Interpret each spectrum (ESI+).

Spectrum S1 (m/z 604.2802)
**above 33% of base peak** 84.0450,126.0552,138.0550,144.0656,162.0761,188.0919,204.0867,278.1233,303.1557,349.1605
Low-mass fragments fit 144.0656 C6H10NO3+, 138.0550 C7H8NO2+, 126.0552 C6H8NO2+, 84.0450 C4H6NO+. Commonly read as 84.0450 (glutamate or glutamine fragment), though other structures fit. Formula: undetermined. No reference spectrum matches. Eluted at 17.7 min.

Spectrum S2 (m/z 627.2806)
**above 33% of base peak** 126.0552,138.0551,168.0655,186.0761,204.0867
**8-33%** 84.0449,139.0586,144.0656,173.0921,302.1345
Low-mass fragments fit 173.0921 C7H13N2O3+, 144.0656 C6H10NO3+, 138.0551 C7H8NO2+, 126.0552 C6H8NO2+, 84.0449 C4H6NO+. Commonly read as 84.0449 (glutamate or glutamine fragment), though other structures fit. Formula: undetermined. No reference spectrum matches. Eluted at 18.4 min.

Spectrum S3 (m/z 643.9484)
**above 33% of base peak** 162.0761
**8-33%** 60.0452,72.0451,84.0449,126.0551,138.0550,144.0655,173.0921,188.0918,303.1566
Low-mass fragments fit 173.0921 C7H13N2O3+, 144.0655 C6H10NO3+, 138.0550 C7H8NO2+, 126.0551 C6H8NO2+, 84.0449 C4H6NO+, 72.0451 C3H6NO+, 60.0452 C2H6NO+. Commonly read as 84.0449 (glutamate or glutamine fragment), though other structures fit. Formula: undetermined. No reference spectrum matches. Eluted at 17.4 min.

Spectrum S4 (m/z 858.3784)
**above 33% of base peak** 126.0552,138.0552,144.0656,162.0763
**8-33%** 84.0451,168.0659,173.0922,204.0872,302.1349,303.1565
Low-mass fragments fit 173.0922 C7H13N2O3+, 168.0659 C8H10NO3+, 144.0656 C6H10NO3+, 138.0552 C7H8NO2+, 126.0552 C6H8NO2+, 84.0451 C4H6NO+. Commonly read as 84.0451 (glutamate or glutamine fragment), though other structures fit. Formula: undetermined. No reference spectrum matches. Eluted at 18.0 min.

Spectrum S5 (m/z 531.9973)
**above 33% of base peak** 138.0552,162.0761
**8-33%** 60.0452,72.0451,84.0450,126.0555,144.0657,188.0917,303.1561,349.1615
Low-mass fragments fit 144.0657 C6H10NO3+, 138.0552 C7H8NO2+, 126.0555 C6H8NO2+, 84.0450 C4H6NO+, 72.0451 C3H6NO+, 60.0452 C2H6NO+. Commonly read as 84.0450 (glutamate or glutamine fragment), though other structures fit. Formula: undetermined. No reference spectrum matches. Eluted at 19.0 min.

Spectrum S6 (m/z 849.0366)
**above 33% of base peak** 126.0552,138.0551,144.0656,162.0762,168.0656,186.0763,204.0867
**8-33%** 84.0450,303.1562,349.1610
Low-mass fragments fit 144.0656 C6H10NO3+, 138.0551 C7H8NO2+, 126.0552 C6H8NO2+, 84.0450 C4H6NO+. Commonly read as 84.0450 (glutamate or glutamine fragment), though other structures fit. Formula: undetermined. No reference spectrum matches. Eluted at 17.5 min.

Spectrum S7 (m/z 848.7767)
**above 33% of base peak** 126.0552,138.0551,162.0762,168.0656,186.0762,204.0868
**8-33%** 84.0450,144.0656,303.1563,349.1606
Low-mass fragments fit 168.0656 C8H10NO3+, 144.0656 C6H10NO3+, 138.0551 C7H8NO2+, 126.0552 C6H8NO2+, 84.0450 C4H6NO+. Commonly read as 84.0450 (glutamate or glutamine fragment), though other structures fit. Formula: undetermined. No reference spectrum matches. Eluted at 17.6 min.

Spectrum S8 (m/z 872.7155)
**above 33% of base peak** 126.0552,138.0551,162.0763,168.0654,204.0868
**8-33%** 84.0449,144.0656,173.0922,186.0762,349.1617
Low-mass fragments fit 173.0922 C7H13N2O3+, 144.0656 C6H10NO3+, 138.0551 C7H8NO2+, 126.0552 C6H8NO2+, 84.0449 C4H6NO+. Commonly read as 84.0449 (glutamate or glutamine fragment), though other structures fit. Formula: undetermined. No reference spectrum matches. Eluted at 18.0 min.

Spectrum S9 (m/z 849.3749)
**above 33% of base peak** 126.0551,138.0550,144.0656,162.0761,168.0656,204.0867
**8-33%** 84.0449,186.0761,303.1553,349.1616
Low-mass fragments fit 168.0656 C8H10NO3+, 144.0656 C6H10NO3+, 138.0550 C7H8NO2+, 126.0551 C6H8NO2+, 84.0449 C4H6NO+. Commonly read as 84.0449 (glutamate or glutamine fragment), though other structures fit. Formula: undetermined. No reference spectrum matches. Eluted at 17.6 min.

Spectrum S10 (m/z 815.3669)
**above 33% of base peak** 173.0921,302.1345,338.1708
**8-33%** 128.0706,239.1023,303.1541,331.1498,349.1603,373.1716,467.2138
Low-mass fragments fit 173.0921 C7H13N2O3+, 128.0706 C6H10NO2+. Formula: undetermined. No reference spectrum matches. Eluted at 18.8 min.

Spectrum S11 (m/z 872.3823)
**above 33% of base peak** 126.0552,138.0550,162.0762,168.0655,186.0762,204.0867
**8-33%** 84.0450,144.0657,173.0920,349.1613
Low-mass fragments fit 173.0920 C7H13N2O3+, 144.0657 C6H10NO3+, 138.0550 C7H8NO2+, 126.0552 C6H8NO2+, 84.0450 C4H6NO+. Commonly read as 84.0450 (glutamate or glutamine fragment), though other structures fit. Formula: undetermined. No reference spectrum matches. Eluted at 18.6 min.

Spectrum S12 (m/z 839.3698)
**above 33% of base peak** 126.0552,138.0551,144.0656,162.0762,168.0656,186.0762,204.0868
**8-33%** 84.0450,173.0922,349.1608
Low-mass fragments fit 173.0922 C7H13N2O3+, 168.0656 C8H10NO3+, 144.0656 C6H10NO3+, 138.0551 C7H8NO2+, 126.0552 C6H8NO2+, 84.0450 C4H6NO+. Commonly read as 84.0450 (glutamate or glutamine fragment), though other structures fit. Formula: undetermined. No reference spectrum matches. Eluted at 18.1 min.

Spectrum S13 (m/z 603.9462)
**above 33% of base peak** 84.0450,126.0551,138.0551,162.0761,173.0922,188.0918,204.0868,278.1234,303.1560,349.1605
Low-mass fragments fit 173.0922 C7H13N2O3+, 138.0551 C7H8NO2+, 126.0551 C6H8NO2+, 84.0450 C4H6NO+. Commonly read as 84.0450 (glutamate or glutamine fragment), though other structures fit. Formula: undetermined. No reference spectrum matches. Eluted at 17.7 min.

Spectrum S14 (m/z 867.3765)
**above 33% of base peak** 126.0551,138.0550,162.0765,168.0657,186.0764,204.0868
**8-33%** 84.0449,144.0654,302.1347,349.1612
Low-mass fragments fit 168.0657 C8H10NO3+, 162.0765 C6H12NO4+, 144.0654 C6H10NO3+, 138.0550 C7H8NO2+, 126.0551 C6H8NO2+, 84.0449 C4H6NO+. Formula: undetermined. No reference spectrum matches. Eluted at 19.1 min.

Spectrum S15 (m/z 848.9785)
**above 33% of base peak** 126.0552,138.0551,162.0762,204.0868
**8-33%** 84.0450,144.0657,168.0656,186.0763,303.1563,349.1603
Low-mass fragments fit 168.0656 C8H10NO3+, 144.0657 C6H10NO3+, 138.0551 C7H8NO2+, 126.0552 C6H8NO2+, 84.0450 C4H6NO+. Commonly read as 84.0450 (glutamate or glutamine fragment), though other structures fit. Formula: undetermined. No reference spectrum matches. Eluted at 17.6 min.

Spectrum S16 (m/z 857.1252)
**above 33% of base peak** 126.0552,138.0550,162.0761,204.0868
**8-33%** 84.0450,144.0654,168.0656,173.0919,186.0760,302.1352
Low-mass fragments fit 173.0919 C7H13N2O3+, 144.0654 C6H10NO3+, 138.0550 C7H8NO2+, 126.0552 C6H8NO2+, 84.0450 C4H6NO+. Commonly read as 84.0450 (glutamate or glutamine fragment), though other structures fit. Formula: undetermined. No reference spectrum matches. Eluted at 18.1 min.

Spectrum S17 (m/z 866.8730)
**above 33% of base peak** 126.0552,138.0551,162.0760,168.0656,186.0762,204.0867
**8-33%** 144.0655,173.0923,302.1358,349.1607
Low-mass fragments fit 173.0923 C7H13N2O3+, 144.0655 C6H10NO3+, 138.0551 C7H8NO2+, 126.0552 C6H8NO2+. Formula: undetermined. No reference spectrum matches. Eluted at 18.5 min.

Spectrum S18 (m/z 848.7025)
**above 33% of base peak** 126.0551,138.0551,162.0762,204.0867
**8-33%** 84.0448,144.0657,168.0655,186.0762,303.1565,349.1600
Low-mass fragments fit 144.0657 C6H10NO3+, 138.0551 C7H8NO2+, 126.0551 C6H8NO2+, 84.0448 C4H6NO+. Commonly read as 84.0448 (glutamate or glutamine fragment), though other structures fit. Formula: undetermined. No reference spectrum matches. Eluted at 17.5 min.

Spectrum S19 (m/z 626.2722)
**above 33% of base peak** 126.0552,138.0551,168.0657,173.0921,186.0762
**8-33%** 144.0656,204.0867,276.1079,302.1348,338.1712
Low-mass fragments fit 173.0921 C7H13N2O3+, 168.0657 C8H10NO3+, 144.0656 C6H10NO3+, 138.0551 C7H8NO2+, 126.0552 C6H8NO2+. Formula: undetermined. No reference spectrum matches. Eluted at 18.3 min.

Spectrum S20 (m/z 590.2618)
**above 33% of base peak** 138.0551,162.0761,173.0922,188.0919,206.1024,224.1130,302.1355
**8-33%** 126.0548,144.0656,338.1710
Low-mass fragments fit 173.0922 C7H13N2O3+, 144.0656 C6H10NO3+, 138.0551 C7H8NO2+. Formula: undetermined. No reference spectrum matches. Eluted at 18.6 min.

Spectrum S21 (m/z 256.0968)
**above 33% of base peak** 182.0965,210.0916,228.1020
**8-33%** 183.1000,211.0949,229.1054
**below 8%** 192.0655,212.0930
Tentative composition C15H14NO3+. Confidence 0.77. Eluted at 18.1 min.
Assigned peaks: 182.0965 C13H12N+ loss of C2H2O3; 192.0655 C10H10NO3+ loss of C5H4; 210.0916 C14H12NO+ loss of CH2O2; 228.1020 C14H14NO2+ loss of CO

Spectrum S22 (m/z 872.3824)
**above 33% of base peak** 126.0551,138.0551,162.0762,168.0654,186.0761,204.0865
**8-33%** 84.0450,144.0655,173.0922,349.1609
Low-mass fragments fit 173.0922 C7H13N2O3+, 144.0655 C6H10NO3+, 138.0551 C7H8NO2+, 126.0551 C6H8NO2+, 84.0450 C4H6NO+. Commonly read as 84.0450 (glutamate or glutamine fragment), though other structures fit. Formula: undetermined. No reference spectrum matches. Eluted at 18.0 min.

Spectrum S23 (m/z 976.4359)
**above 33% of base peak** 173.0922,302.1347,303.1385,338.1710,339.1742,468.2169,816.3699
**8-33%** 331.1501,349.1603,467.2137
Low-mass fragments fit 173.0922 C7H13N2O3+. Formula: undetermined. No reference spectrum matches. Eluted at 18.8 min.

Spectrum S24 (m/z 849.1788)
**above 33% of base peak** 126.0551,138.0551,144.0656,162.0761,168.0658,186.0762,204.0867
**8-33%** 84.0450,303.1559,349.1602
Low-mass fragments fit 168.0658 C8H10NO3+, 144.0656 C6H10NO3+, 138.0551 C7H8NO2+, 126.0551 C6H8NO2+, 84.0450 C4H6NO+. Commonly read as 84.0450 (glutamate or glutamine fragment), though other structures fit. Formula: undetermined. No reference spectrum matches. Eluted at 17.6 min.

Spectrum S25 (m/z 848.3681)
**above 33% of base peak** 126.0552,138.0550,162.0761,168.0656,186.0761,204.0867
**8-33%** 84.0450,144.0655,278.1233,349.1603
Tentative composition C32H58N5O21+. Confidence 0.50. Eluted at 17.5 min.
Assigned peaks: 84.0450 C4H6NO+; 126.0552 C6H8NO2+; 138.0550 C7H8NO2+; 144.0655 C6H10NO3+; 162.0761 C6H12NO4+; 168.0656 C8H10NO3+; 186.0761 C8H12NO4+; 204.0867 C8H14NO5+; 278.1233 C11H20NO7+

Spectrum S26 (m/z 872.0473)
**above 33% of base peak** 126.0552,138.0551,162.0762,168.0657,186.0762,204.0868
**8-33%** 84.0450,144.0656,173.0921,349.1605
Low-mass fragments fit 173.0921 C7H13N2O3+, 168.0657 C8H10NO3+, 144.0656 C6H10NO3+, 138.0551 C7H8NO2+, 126.0552 C6H8NO2+, 84.0450 C4H6NO+. Commonly read as 84.0450 (glutamate or glutamine fragment), though other structures fit. Formula: undetermined. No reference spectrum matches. Eluted at 18.0 min.

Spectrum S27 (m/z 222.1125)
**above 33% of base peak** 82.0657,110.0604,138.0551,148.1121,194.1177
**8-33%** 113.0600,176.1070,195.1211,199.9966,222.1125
C12H16NO3+; most likely C12H15NO3 as [M+H]+. No structure assigned. Confidence 0.82. Eluted at 18.9 min.
Assigned peaks: 82.0657 C5H8N+; 110.0604 C6H8NO+; 113.0600 C6H9O2+; 138.0551 C7H8NO2+ loss of C5H8O; 148.1121 C10H14N+ loss of C2H2O3; 176.1070 C11H14NO+ loss of CH2O2; 194.1177 C11H16NO2+ loss of CO; 222.1125 C12H16NO3+ precursor

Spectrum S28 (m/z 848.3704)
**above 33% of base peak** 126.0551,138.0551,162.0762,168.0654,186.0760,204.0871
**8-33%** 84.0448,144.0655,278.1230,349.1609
Tentative composition C32H58N5O21+. Confidence 0.50. Eluted at 19.2 min.
Assigned peaks: 84.0448 C4H6NO+; 126.0551 C6H8NO2+; 138.0551 C7H8NO2+; 144.0655 C6H10NO3+; 162.0762 C6H12NO4+; 168.0654 C8H10NO3+; 186.0760 C8H12NO4+; 204.0871 C8H14NO5+; 278.1230 C11H20NO7+; 349.1609 C14H25N2O8+

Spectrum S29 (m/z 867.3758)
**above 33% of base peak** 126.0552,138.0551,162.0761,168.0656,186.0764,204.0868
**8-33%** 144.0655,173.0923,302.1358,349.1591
Low-mass fragments fit 173.0923 C7H13N2O3+, 168.0656 C8H10NO3+, 144.0655 C6H10NO3+, 138.0551 C7H8NO2+, 126.0552 C6H8NO2+. Formula: undetermined. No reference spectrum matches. Eluted at 18.5 min.

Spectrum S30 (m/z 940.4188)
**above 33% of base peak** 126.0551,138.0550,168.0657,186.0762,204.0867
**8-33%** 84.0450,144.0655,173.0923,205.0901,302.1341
Low-mass fragments fit 173.0923 C7H13N2O3+, 168.0657 C8H10NO3+, 144.0655 C6H10NO3+, 138.0550 C7H8NO2+, 126.0551 C6H8NO2+, 84.0450 C4H6NO+. Formula: undetermined. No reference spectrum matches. Eluted at 18.3 min.

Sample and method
Organism or sample type: Clostridium difficile
Mass spectrometer: UHPLC dionex 3000- qExactive Focus
Sample: strain: 630Δerm; time: 6 h exponential growth; medium: sporulation medium; material: peptidoglycan muropeptides from vegetative cells
Dataset: 2020 LCMS CdifficilePGs deacetylation
Tags: N-deacetylase, Lysozyme, peptidoglycan
Accession: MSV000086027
